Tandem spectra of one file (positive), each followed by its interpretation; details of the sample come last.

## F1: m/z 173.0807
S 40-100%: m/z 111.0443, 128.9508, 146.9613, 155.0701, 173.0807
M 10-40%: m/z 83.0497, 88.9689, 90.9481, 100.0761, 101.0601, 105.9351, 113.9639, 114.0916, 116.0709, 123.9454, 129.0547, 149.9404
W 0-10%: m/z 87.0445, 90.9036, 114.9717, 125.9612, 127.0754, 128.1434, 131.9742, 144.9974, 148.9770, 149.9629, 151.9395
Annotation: The ion is C8H13O4+. Much of the strong signal is not assigned to this ion. RT 33 s.

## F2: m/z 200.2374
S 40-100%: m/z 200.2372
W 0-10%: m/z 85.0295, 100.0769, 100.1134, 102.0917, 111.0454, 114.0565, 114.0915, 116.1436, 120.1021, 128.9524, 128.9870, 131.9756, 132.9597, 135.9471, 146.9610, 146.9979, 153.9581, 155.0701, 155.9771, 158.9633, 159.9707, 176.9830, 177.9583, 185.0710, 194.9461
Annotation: Tentative composition C13H30N+. RT 33 s.

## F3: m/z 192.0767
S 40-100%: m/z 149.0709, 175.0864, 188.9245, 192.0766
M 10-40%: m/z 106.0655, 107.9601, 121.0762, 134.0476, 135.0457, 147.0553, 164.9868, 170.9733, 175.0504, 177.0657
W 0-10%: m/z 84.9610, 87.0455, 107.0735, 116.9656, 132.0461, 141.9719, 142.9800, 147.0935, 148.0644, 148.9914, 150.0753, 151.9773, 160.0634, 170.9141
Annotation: Likely formula C9H9N3O2 ([M+H]+, ion C9H10N3O2+). RT 34 s.

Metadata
Source: Homo sapiens
Acquired on: Q Exactive
Study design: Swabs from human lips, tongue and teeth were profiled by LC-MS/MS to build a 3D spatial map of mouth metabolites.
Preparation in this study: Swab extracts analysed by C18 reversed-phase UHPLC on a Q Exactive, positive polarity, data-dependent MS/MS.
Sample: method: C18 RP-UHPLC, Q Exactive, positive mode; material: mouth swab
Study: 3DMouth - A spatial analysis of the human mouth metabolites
Keywords: Human, Swab, Mouth, Teeth
